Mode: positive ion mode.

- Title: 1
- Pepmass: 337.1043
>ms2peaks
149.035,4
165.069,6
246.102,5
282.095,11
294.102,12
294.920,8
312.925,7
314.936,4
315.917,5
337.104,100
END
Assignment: Tentative composition C18H18NaO5+. Another ion of the same compound would help confirm this. Observed at 268 s.

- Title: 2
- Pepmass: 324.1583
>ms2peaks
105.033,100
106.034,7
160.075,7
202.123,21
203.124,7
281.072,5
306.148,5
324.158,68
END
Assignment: C18H23NNaO3+; most likely C18H23NO3 as [M+Na]+. No structure assigned. Another ion of the same compound would help confirm this. Observed at 271 s.
Fragment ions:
  324.158 C18H23NNaO3+ (precursor)
  306.148 C18H21NNaO2+
  202.123 C13H16NO+
  160.075 C10H10NO+
  105.033 C7H5O+

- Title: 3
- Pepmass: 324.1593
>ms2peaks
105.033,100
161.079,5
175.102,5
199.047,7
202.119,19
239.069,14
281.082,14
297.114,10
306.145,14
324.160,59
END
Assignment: C18H23NNaO3+; most likely C18H23NO3 as [M+Na]+. No structure assigned. Another ion of the same compound would help confirm this. Observed at 272 s.
Fragment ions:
  324.160 C18H23NNaO3+ (precursor)
  306.145 C18H21NNaO2+
  239.069 C13H12NaO3+
  202.119 C11H17NNaO+
  105.033 C7H5O+

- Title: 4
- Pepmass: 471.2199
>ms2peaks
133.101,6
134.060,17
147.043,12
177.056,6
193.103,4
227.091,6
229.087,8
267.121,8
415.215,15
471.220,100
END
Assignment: Ion formula C21H36NaO10+; adduct and structure open. A better scan would help confirm this. Observed at 257 s.

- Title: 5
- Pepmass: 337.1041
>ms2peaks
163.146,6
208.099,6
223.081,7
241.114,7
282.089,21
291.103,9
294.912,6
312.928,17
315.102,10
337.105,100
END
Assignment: Ion formula C18H18NaO5+; adduct and structure open. Another ion of the same compound would help confirm this. Observed at 272 s.

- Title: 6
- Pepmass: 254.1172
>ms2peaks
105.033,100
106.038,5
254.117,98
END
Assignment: Ion formula C16H16NO2+; adduct and structure open. A better scan would help confirm this. Observed at 269 s.
Fragment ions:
  254.117 C16H16NO2+ (precursor)
  105.033 C7H5O+

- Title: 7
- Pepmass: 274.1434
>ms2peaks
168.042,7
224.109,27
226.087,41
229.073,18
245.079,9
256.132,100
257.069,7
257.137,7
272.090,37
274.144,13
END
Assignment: C16H20NO3+; most likely C16H19NO3 as [M+H]+. No structure assigned. A better scan would help confirm this. Observed at 266 s.
Fragment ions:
  274.144 C16H20NO3+ (precursor)
  256.132 C16H18NO2+
  226.087 C14H12NO2+

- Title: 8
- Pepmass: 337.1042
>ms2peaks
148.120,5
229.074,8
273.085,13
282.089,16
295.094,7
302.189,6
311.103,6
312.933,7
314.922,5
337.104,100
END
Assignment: Tentative composition C18H18NaO5+. Another ion of the same compound would help confirm this. Observed at 269 s.

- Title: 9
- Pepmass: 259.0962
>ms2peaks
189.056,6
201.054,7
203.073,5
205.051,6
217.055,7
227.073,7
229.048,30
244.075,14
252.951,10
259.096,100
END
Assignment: Tentatively Xanthoxyletin, COc1c2c(cc3oc(=O)ccc13)OC(C)(C)C=C2 or a related isomer (C15H14O4, [M+H]+). Observed at 262 s.

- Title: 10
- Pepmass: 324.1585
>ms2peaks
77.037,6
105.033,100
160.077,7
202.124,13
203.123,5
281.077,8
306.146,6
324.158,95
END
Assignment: C20H22NO3+; most likely C20H21NO3 as [M+H]+. No structure assigned. A better scan would help confirm this. Observed at 270 s.
Fragment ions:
  324.158 C20H22NO3+ (precursor)
  306.146 C20H20NO2+
  202.124 C13H16NO+
  160.077 C10H10NO+
  105.033 C7H5O+

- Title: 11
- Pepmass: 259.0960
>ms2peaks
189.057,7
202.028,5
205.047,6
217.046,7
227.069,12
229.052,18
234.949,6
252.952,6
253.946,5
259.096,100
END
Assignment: C15H15O4+; most likely C15H14O4 as [M+H]+. No structure assigned. Observed at 266 s.

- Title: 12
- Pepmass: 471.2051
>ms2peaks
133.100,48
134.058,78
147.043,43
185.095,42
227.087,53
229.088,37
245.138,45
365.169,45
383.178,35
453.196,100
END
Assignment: Tentative composition C26H31O8+. A better scan would help confirm this. Observed at 259 s.
Fragment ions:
  245.138 C12H21O5+
  229.088 C14H13O3+
  227.087 C18H11+
  185.095 C13H13O+
  147.043 C9H7O2+
  133.100 C10H13+

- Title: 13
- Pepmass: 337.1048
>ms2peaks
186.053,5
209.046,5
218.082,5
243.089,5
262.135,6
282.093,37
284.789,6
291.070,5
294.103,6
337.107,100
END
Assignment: Ion formula C18H18NaO5+; adduct and structure open. Another ion of the same compound would help confirm this. Observed at 273 s.

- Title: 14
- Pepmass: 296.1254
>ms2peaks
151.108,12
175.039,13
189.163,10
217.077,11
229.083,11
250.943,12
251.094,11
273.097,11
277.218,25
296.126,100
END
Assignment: Ion formula C16H19NNaO3+; adduct and structure open. Another ion of the same compound would help confirm this. Observed at 268 s.

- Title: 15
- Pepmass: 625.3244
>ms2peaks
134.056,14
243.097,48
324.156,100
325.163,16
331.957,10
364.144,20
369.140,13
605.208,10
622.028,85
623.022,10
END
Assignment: C36H46N2NaO6+; most likely C18H23NO3 as [2M+Na]+. No structure assigned. Another ion of the same compound would help confirm this. Observed at 271 s.
Fragment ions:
  369.140 C18H22N2NaO5+
  134.056 C6H9NNaO+

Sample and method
Sample origin: Citrus sinensis
Mass spectrometer: maXis 4G
Preparation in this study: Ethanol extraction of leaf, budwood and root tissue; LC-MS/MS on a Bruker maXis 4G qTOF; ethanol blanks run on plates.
Genotype: rootstock Swingle
Setting: orchard grove
Material: Roots
Strain: Valencia scion
Extract: ethanol
Disease rating: 3.5
Title: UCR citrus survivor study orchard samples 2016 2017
